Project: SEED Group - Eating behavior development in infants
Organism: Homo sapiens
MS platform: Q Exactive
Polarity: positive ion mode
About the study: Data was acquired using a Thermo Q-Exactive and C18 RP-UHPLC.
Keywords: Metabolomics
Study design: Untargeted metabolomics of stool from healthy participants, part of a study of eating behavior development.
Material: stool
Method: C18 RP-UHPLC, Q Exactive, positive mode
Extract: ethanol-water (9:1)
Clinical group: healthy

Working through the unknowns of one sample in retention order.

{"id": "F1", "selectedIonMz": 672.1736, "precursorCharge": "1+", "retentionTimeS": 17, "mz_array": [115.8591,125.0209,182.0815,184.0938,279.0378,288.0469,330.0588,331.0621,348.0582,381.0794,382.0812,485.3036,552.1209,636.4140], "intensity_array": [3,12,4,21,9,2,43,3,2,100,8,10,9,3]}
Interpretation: Likely Glycan 3'-Sialyllactose, CC(=O)NC1C(O)CC(OC2C(O)C(CO)OC(OC3C(CO)OC(O)C(O)C3O)C2O)(C(=O)O)OC1C(O)C(O)CO or a close isomer (C23H39NO19, [M+K]+). Estimated probability 0.72.
Peak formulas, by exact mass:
  330.0588 = C11H17KNO8+
  381.0794 = C12H22KO11+
Chance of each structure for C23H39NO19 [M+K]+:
  Glycan 3'-Sialyllactose, CC(=O)NC1C(O)CC(OC2C(O)C(CO)OC(OC3C(CO)OC(O)C(O)C3O)C2O)(C(=O)O)OC1C(O)C(O)CO 0.36
  3'-Sialyllactose, CC(=O)NC1C(O)CC(OC2C(O)C(CO)OC(OC(C(O)CO)C(O)C(O)C=O)C2O)(C(=O)O)OC1C(O)C(O)CO 0.08
  CC(=O)NC1C(O)CC(OC2C(CO)OC(OC3C(CO)OC(O)C(O)C3O)C(O)C2O)(C(=O)O)OC1C(O)C(O)CO 0.05
  Glycan 6'-Sialyllactose, CC(=O)NC1C(O)CC(OCC2OC(OC3C(CO)OC(O)C(O)C3O)C(O)C(O)C2O)(C(=O)O)OC1C(O)C(O)CO 0.04
  other 0.47

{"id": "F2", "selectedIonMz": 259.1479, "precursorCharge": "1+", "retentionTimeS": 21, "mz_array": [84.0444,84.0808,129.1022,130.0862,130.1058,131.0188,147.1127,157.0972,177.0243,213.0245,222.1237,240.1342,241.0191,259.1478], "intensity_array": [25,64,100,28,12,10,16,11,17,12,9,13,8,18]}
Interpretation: Formula candidates: C12H23N2O2S+ (score 0.58, explains 57%). If C12H23N2O2S+: peaks explained: 157.0972 C7H13N2O2+, 147.1127 C6H15N2O2+, 130.0862 C6H12NO2+, 129.1022 C6H13N2O+, 84.0808 C5H10N+, 84.0444 C4H6NO+.

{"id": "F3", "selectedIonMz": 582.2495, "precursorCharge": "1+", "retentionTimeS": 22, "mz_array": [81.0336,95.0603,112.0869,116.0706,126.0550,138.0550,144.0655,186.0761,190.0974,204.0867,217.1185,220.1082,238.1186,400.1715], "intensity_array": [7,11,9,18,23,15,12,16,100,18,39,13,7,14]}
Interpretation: Fragments with one fitting formula: 144.0655 C6H10NO3+, 138.0550 C7H8NO2+, 126.0550 C6H8NO2+, 116.0706 C5H10NO2+, 112.0869 C5H10N3+, 95.0603 C5H7N2+, 81.0336 C5H5O+. Formula candidates: C23H40N3O14+ (score 0.42, explains 97%).

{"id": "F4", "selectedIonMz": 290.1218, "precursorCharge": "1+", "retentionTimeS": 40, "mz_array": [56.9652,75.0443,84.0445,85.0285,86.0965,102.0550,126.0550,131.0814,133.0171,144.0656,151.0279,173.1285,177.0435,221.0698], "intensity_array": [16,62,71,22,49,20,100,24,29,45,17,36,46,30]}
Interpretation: Fragments with one fitting formula: 144.0656 C6H10NO3+, 131.0814 C5H11N2O2+, 126.0550 C6H8NO2+, 102.0550 C4H8NO2+, 86.0965 C5H12N+, 85.0285 C4H5O2+, 84.0445 C4H6NO+, 75.0443 C3H7O2+. Often a marker: 86.0965 (leucine or isoleucine immonium), 84.0445 (glutamate or glutamine fragment); isomers are possible. Formula candidates: C12H20NO7+ (score 0.13, explains 49%).

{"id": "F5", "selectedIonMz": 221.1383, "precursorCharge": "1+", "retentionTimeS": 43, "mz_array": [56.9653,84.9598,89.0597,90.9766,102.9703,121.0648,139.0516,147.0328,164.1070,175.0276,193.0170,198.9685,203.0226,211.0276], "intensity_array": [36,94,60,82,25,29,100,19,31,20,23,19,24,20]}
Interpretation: Fragments with one fitting formula: 164.1070 C10H14NO+, 89.0597 C4H9O2+. Often a marker: 89.0597 (polyethylene glycol unit); isomers are possible.

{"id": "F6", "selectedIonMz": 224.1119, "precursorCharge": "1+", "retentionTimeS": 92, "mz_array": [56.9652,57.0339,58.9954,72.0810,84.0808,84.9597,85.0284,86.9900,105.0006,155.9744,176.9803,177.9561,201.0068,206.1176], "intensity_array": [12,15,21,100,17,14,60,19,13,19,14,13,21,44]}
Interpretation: Ion formula C8H18NO6+; adduct and structure open. Class: Carboxylic acids and derivatives. A better scan would help confirm this. Estimated probability 0.94.
Peak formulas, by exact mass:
  57.0339 = C3H5O+
  85.0284 = C4H5O2+

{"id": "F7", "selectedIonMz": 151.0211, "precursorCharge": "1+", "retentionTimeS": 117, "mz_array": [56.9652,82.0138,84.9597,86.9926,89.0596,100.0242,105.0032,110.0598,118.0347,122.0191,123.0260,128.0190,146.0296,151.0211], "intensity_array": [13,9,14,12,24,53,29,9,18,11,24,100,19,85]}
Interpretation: Probably not a sample metabolite as such: magnesium adduct ion, MgC4H8O3Na+. Estimated probability 0.55.

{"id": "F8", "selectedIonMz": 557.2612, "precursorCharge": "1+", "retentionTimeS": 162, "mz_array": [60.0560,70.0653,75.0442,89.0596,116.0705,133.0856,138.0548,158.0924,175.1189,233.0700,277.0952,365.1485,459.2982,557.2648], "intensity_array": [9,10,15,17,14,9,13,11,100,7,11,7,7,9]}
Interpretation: Fragments with one fitting formula: 158.0924 C6H12N3O2+, 116.0705 C5H10NO2+, 89.0596 C4H9O2+, 75.0442 C3H7O2+, 70.0653 C4H8N+. Often a marker: 89.0596 (polyethylene glycol unit); isomers are possible.

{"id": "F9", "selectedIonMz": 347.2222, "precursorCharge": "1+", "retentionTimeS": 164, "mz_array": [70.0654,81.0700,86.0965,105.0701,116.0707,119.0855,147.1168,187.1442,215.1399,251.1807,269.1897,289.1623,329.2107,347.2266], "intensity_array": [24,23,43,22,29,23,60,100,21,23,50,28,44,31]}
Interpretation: Fragments with one fitting formula: 147.1168 C11H15+, 119.0855 C9H11+, 116.0707 C5H10NO2+, 105.0701 C8H9+, 86.0965 C5H12N+, 81.0700 C6H9+, 70.0654 C4H8N+. Often a marker: 86.0965 (leucine or isoleucine immonium), 70.0654 (proline immonium); isomers are possible.

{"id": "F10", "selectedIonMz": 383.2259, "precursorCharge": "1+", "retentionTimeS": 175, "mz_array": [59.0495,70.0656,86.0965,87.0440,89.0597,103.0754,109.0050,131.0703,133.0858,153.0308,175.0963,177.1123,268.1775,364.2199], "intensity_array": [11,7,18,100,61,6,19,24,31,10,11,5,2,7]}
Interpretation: Fragments with one fitting formula: 131.0703 C6H11O3+, 103.0754 C5H11O2+, 89.0597 C4H9O2+, 87.0440 C4H7O2+, 86.0965 C5H12N+, 70.0656 C4H8N+, 59.0495 C3H7O+. Often a marker: 89.0597 (polyethylene glycol unit), 86.0965 (leucine or isoleucine immonium); isomers are possible.

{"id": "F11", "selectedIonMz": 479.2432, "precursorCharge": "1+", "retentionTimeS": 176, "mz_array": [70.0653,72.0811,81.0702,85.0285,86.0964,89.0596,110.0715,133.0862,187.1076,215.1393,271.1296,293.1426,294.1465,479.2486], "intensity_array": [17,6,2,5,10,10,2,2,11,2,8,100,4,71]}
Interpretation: Fragments with one fitting formula: 89.0596 C4H9O2+, 86.0964 C5H12N+, 85.0285 C4H5O2+, 72.0811 C4H10N+, 70.0653 C4H8N+. Often a marker: 70.0653 (proline immonium); isomers are possible.

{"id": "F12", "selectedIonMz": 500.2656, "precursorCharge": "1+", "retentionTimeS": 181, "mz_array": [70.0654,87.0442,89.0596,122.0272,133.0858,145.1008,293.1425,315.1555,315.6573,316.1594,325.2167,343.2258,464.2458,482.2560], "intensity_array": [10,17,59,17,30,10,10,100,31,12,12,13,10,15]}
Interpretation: Mass differences fit H2O to 482.2560, 2 H2O to 464.2458. Fragments with one fitting formula: 145.1008 C11H13+, 89.0596 C4H9O2+, 87.0442 C4H7O2+, 70.0654 C4H8N+. Often a marker: 89.0596 (polyethylene glycol unit); isomers are possible.

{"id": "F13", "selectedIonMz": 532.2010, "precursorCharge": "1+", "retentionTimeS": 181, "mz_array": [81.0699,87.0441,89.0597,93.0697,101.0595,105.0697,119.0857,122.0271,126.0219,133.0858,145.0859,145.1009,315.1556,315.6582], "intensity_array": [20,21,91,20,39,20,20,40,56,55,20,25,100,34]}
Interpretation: Fragments with one fitting formula: 145.1009 C11H13+, 145.0859 C7H13O3+, 119.0857 C9H11+, 105.0697 C8H9+, 93.0697 C7H9+, 89.0597 C4H9O2+, 87.0441 C4H7O2+, 81.0699 C6H9+. Often a marker: 89.0597 (polyethylene glycol unit); isomers are possible.

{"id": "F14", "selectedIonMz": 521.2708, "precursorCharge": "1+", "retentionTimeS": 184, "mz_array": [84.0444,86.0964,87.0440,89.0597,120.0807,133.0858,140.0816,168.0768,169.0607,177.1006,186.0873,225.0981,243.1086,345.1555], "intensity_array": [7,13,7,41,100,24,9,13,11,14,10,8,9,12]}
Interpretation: Ion C24H37N6O7+, likely [M+H]+ of C24H36N6O7; structure open. Estimated probability 0.73.
Peak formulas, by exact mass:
  84.0444 = C4H6NO+
  86.0964 = C5H12N+
  87.0440 = C4H7O2+
  120.0807 = C8H10N+
  140.0816 = C6H10N3O+
  168.0768 = C7H10N3O2+
  169.0607 = C7H9N2O3+
  177.1006 = C8H11N5+•
  186.0873 = C7H12N3O3+
  225.0981 = C9H13N4O3+
  243.1086 = C9H15N4O4+
  345.1555 = C17H21N4O4+
Chance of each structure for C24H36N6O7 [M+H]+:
  CC(C)CC(NC(=O)C(Cc1ccccc1)NC(=O)CNC(=O)C(CCC(N)=O)NC(=O)CN)C(=O)O 0.11
  other 0.89

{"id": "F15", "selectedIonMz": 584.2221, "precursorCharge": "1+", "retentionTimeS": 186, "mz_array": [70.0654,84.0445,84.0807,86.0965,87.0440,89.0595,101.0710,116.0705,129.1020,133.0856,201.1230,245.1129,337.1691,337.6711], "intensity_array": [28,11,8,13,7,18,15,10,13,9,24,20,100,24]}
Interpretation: Fragments with one fitting formula: 116.0705 C5H10NO2+, 101.0710 C4H9N2O+, 89.0595 C4H9O2+, 87.0440 C4H7O2+, 86.0965 C5H12N+, 84.0807 C5H10N+, 84.0445 C4H6NO+, 70.0654 C4H8N+. Often a marker: 89.0595 (polyethylene glycol unit), 70.0654 (proline immonium); isomers are possible.

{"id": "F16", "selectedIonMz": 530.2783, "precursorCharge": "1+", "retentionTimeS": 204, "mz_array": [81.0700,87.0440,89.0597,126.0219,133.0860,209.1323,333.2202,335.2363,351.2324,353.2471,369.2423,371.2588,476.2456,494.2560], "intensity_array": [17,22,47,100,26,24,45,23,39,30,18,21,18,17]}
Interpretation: Tentative composition C26H44NO8S+. Estimated probability 0.82.
Peak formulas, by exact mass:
  81.0700 = C6H9+
  87.0440 = C4H7O2+
  89.0597 = C4H9O2+
  126.0219 = C2H8NO3S+
  209.1323 = C16H17+
  333.2202 = C24H29O+
  335.2363 = C24H31O+
  351.2324 = C24H31O2+
  353.2471 = C24H33O2+
  369.2423 = C24H33O3+
  371.2588 = C24H35O3+
  476.2456 = C26H38NO5S+
  494.2560 = C26H40NO6S+

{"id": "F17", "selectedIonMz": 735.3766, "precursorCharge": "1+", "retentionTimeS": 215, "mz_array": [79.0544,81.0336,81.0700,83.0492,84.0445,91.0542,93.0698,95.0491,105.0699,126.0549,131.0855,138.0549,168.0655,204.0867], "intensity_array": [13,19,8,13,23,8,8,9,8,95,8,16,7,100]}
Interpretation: Fragments with one fitting formula: 168.0655 C8H10NO3+, 138.0549 C7H8NO2+, 131.0855 C10H11+, 126.0549 C6H8NO2+, 105.0699 C8H9+, 95.0491 C6H7O+, 93.0698 C7H9+, 91.0542 C7H7+, 84.0445 C4H6NO+, 83.0492 C5H7O+, 81.0700 C6H9+, 81.0336 C5H5O+, 79.0544 C6H7+. Often a marker: 84.0445 (glutamate or glutamine fragment); isomers are possible.

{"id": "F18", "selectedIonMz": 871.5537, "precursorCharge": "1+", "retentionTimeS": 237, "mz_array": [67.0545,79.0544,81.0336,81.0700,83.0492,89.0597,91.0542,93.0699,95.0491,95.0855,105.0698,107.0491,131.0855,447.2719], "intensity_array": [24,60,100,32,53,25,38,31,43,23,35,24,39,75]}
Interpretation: Tentative composition C48H80NaO12+. Another ion of the same compound would help confirm this. Estimated probability 0.73.
Peak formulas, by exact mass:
  67.0545 = C5H7+
  79.0544 = C6H7+
  81.0336 = C5H5O+
  81.0700 = C6H9+
  83.0492 = C5H7O+
  91.0542 = C7H7+
  93.0699 = C7H9+
  95.0491 = C6H7O+
  95.0855 = C7H11+
  105.0698 = C8H9+
  107.0491 = C7H7O+
  131.0855 = C10H11+

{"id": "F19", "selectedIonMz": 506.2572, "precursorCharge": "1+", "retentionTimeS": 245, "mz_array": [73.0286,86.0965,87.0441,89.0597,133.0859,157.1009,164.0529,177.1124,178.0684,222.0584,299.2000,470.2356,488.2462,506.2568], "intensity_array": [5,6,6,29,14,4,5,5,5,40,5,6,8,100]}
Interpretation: Tentative composition C27H40NO6S+. Estimated probability 0.70.
Peak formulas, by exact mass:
  73.0286 = C3H5O2+
  86.0965 = C5H12N+
  87.0441 = C4H7O2+
  157.1009 = C12H13+
  164.0529 = C9H10NS+
  178.0684 = C10H12NS+
  222.0584 = C11H12NO2S+
  299.2000 = C20H27O2+
  470.2356 = C27H36NO4S+
  488.2462 = C27H38NO5S+
  506.2568 = C27H40NO6S+ precursor
Chance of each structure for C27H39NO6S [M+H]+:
  CC1=CCC(C(C)=Cc2csc(CO)n2)OC(=O)CC(O)C(C)(C)C(=O)C(C)C(O)C(C)C=CC1 (in silico) 0.04
  C=C1CCCC2(C)OC2CC(C(C)=Cc2csc(C)n2)OC(=O)CC(O)C(C)(C)C(=O)C(C)C1O 0.04
  CC1=CCC(C(C)=Cc2csc(C)n2)OC(=O)CC(O)C(C)(C)C(=O)C(C)C(O)C(C)CCC1=O 0.04
  other 0.88

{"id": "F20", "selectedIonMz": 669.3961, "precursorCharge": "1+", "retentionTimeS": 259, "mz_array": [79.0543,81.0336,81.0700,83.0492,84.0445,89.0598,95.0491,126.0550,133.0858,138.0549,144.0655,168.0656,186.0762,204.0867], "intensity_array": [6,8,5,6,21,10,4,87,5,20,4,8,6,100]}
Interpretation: Tentative composition C34H57N2O11+. Estimated probability 0.65.
Peak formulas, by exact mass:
  79.0543 = C6H7+
  81.0336 = C5H5O+
  81.0700 = C6H9+
  83.0492 = C5H7O+
  84.0445 = C4H6NO+
  89.0598 = C4H9O2+
  126.0550 = C6H8NO2+
  138.0549 = C7H8NO2+
  144.0655 = C6H10NO3+
  168.0656 = C8H10NO3+
  186.0762 = C8H12NO4+
  204.0867 = C8H14NO5+
Chance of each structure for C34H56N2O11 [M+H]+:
  CC(=O)NC1C(OC2CCC3(C)C(C2)CC(O)C2C3CC(O)C3(C)C(C(C)CCC(=O)NCC(=O)O)CCC23)OC(CO)C(O)C1O 0.16
  other 0.84

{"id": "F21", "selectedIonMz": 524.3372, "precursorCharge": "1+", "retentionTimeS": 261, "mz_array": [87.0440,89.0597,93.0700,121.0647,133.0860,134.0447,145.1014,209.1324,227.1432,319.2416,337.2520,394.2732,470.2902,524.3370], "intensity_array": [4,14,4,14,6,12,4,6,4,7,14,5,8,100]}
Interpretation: Tentative composition C32H46NO5+. A better scan would help confirm this. Estimated probability 0.78.
Peak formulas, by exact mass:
  87.0440 = C4H7O2+
  93.0700 = C7H9+
  121.0647 = C8H9O+
  134.0447 = C4H8NO4+
  145.1014 = C11H13+
  209.1324 = C16H17+
  227.1432 = C16H19O+
  319.2416 = C24H31+
  337.2520 = C24H33O+
  394.2732 = C26H36NO2+
  470.2902 = C28H40NO5+
  524.3370 = C32H46NO5+ precursor

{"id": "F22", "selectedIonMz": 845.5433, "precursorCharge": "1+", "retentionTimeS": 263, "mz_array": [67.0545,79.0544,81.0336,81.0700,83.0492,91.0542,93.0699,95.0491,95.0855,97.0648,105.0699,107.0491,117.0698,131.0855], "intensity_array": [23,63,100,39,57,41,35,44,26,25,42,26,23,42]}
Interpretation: Tentative composition C48H77O12+. Another ion of the same compound would help confirm this. Estimated probability 0.57.
Peak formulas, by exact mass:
  67.0545 = C5H7+
  79.0544 = C6H7+
  81.0336 = C5H5O+
  81.0700 = C6H9+
  83.0492 = C5H7O+
  91.0542 = C7H7+
  93.0699 = C7H9+
  95.0491 = C6H7O+
  95.0855 = C7H11+
  97.0648 = C6H9O+
  105.0699 = C8H9+
  107.0491 = C7H7O+
  117.0698 = C9H9+
  131.0855 = C10H11+

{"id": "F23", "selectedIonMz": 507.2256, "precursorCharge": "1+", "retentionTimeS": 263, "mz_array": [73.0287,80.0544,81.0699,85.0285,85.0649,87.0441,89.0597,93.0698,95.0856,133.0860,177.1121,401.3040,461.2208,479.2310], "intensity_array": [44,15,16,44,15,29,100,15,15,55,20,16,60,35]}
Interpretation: Mass differences fit CO to 479.2310, CH2O2 to 461.2208. Fragments with one fitting formula: 95.0856 C7H11+, 93.0698 C7H9+, 89.0597 C4H9O2+, 87.0441 C4H7O2+, 85.0649 C5H9O+, 85.0285 C4H5O2+, 81.0699 C6H9+, 73.0287 C3H5O2+. Often a marker: 89.0597 (polyethylene glycol unit); isomers are possible. Formula candidates: C19H39O15+ (score 0.08, explains 85%).

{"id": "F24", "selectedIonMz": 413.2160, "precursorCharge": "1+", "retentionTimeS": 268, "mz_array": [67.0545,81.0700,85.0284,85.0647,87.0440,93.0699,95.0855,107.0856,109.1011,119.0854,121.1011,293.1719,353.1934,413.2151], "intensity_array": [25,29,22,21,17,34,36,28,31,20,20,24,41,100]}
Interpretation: Fragments with one fitting formula: 119.0854 C9H11+, 109.1011 C8H13+, 107.0856 C8H11+, 95.0855 C7H11+, 93.0699 C7H9+, 87.0440 C4H7O2+, 85.0647 C5H9O+, 85.0284 C4H5O2+, 81.0700 C6H9+, 67.0545 C5H7+.

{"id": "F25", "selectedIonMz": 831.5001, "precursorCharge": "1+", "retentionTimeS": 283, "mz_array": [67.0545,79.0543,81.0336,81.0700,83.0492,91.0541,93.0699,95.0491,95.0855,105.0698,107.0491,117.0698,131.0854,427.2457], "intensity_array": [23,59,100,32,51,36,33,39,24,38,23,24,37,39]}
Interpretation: Tentative composition C48H72NaO10+. Another ion of the same compound would help confirm this. Estimated probability 0.69.
Peak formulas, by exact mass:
  67.0545 = C5H7+
  79.0543 = C6H7+
  81.0336 = C5H5O+
  81.0700 = C6H9+
  83.0492 = C5H7O+
  91.0541 = C7H7+
  93.0699 = C7H9+
  95.0491 = C6H7O+
  95.0855 = C7H11+
  105.0698 = C8H9+
  107.0491 = C7H7O+
  117.0698 = C9H9+
  131.0854 = C10H11+

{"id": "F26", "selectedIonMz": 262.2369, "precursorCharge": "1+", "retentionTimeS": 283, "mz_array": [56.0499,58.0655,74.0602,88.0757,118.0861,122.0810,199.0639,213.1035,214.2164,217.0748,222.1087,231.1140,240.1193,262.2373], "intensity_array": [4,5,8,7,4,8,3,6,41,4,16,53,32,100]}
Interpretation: Tentative composition C14H32NO3+. A better scan would help confirm this.

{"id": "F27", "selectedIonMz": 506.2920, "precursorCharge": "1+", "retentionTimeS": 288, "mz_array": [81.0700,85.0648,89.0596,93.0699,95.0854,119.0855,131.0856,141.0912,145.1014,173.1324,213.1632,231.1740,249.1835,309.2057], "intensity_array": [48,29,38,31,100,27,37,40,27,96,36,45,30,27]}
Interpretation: Fragments with one fitting formula: 173.1324 C13H17+, 145.1014 C11H13+, 141.0912 C8H13O2+, 131.0856 C10H11+, 119.0855 C9H11+, 95.0854 C7H11+, 93.0699 C7H9+, 89.0596 C4H9O2+, 85.0648 C5H9O+, 81.0700 C6H9+. Often a marker: 89.0596 (polyethylene glycol unit); isomers are possible.

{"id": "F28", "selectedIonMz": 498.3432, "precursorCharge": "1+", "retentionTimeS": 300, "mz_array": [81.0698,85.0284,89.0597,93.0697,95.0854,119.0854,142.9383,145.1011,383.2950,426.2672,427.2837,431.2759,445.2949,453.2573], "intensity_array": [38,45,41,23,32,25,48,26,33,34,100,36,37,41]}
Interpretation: Ion C27H48NO7+, likely [M+NH4]+ of C27H44O7; structure open. A better scan would help confirm this. Estimated probability 0.76.
Peak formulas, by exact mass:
  81.0698 = C6H9+
  85.0284 = C4H5O2+
  93.0697 = C7H9+
  95.0854 = C7H11+
  119.0854 = C9H11+
  145.1011 = C11H13+
  383.2950 = C26H39O2+
  427.2837 = C27H39O4+
  445.2949 = C27H41O5+
Chance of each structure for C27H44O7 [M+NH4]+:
  CCOC(=O)OC1CCC2(C)C(C1)CC(O)C1C2CC(O)C2(C)C(C(C)CCC(=O)O)CCC12 0.23
  CCOC(=O)OC(=O)CCC(C)C1CCC2C3C(O)CC4CC(O)CCC4(C)C3CC(O)C12C 0.06
  CC(O)C(=O)OC1CCC2(C)C(C1)CC(O)C1C2CC(O)C2(C)C(C(C)CCC(=O)O)CCC12 (in silico) 0.04
  COC(=O)COC(=O)CCC(C)C1CCC2C3C(O)CC4CC(O)CCC4(C)C3CC(O)C12C 0.03
  other 0.64

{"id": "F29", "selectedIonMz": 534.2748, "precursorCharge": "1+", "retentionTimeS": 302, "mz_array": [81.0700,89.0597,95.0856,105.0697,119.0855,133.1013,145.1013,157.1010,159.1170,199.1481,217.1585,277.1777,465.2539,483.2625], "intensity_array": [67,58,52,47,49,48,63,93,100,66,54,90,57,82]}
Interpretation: Fragments with one fitting formula: 159.1170 C12H15+, 157.1010 C12H13+, 145.1013 C11H13+, 119.0855 C9H11+, 105.0697 C8H9+, 95.0856 C7H11+, 89.0597 C4H9O2+, 81.0700 C6H9+. Often a marker: 89.0597 (polyethylene glycol unit); isomers are possible.
